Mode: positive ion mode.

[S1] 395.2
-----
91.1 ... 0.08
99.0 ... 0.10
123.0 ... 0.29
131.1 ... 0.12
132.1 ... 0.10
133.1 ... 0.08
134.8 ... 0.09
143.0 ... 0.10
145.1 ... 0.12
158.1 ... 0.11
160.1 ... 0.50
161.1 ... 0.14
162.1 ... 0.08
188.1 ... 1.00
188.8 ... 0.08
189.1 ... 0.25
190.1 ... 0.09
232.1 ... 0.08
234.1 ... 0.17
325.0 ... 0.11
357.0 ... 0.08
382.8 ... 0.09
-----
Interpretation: Likely CC1(C)C(=O)N(CCN2CCC(C(=O)c3ccc(F)cc3)CC2)c2ccccc21 (C24H27FN2O2, [M+H]+). Estimated probability 0.74. RT 200 s.
Structure candidates for C24H27FN2O2 [M+H]+, most likely first: CC1(C)C(=O)N(CCN2CCC(C(=O)c3ccc(F)cc3)CC2)c2ccccc21, p=0.74 | something else, p=0.26

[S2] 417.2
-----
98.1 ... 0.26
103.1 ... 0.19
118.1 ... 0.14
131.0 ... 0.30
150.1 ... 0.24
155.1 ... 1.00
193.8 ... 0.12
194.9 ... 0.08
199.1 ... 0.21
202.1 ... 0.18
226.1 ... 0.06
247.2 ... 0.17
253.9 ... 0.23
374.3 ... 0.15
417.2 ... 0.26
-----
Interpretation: [M+Na]+ of C24H27FN2O2; best candidate, uncertain: CC1(C)C(=O)N(CCN2CCC(C(=O)c3ccc(F)cc3)CC2)c2ccccc21. This ion alone may not settle the call. Estimated probability 0.70. RT 248 s.

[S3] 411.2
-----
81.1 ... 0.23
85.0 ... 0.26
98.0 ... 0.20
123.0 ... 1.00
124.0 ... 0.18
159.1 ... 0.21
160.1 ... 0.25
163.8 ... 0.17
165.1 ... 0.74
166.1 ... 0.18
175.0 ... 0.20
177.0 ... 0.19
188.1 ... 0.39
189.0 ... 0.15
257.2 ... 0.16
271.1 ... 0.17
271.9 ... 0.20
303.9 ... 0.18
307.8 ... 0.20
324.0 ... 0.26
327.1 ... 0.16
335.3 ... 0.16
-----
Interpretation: Best ion formula, uncertain: C24H31N2O2S+. This scan alone may not settle the call. RT 250 s.

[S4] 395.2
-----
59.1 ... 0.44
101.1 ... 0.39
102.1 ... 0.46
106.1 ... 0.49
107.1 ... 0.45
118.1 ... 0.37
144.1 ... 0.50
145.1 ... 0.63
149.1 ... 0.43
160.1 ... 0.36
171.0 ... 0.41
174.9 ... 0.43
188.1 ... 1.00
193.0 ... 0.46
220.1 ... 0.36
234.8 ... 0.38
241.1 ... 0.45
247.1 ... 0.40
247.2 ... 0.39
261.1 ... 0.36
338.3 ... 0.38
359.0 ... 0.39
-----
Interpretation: Best ion formula, uncertain: C24H28FN2O2+. This scan alone may not settle the call. RT 265 s.

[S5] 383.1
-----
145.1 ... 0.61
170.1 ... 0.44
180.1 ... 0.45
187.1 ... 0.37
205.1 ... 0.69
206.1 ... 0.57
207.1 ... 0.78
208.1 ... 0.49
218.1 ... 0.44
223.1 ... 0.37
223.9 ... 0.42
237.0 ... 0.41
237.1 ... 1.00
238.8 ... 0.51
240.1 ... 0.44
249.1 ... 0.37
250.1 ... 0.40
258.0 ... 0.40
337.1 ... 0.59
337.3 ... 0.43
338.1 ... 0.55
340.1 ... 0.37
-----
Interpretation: Best ion formula, uncertain: C24H19N2O3+. RT 298 s.

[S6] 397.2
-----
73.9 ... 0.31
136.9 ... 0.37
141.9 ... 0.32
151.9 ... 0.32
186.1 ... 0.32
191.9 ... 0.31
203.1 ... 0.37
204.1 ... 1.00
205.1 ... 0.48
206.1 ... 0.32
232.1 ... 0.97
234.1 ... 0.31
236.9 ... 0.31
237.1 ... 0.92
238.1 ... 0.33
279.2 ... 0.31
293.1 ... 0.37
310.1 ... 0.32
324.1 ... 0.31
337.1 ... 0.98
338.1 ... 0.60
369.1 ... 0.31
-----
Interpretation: Best ion formula, uncertain: C25H21N2O3+. This scan alone may not settle the call. RT 344 s.

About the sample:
Acquired on: maXis
This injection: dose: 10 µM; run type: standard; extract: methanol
Dataset: NIH Pharmacologically Active Library
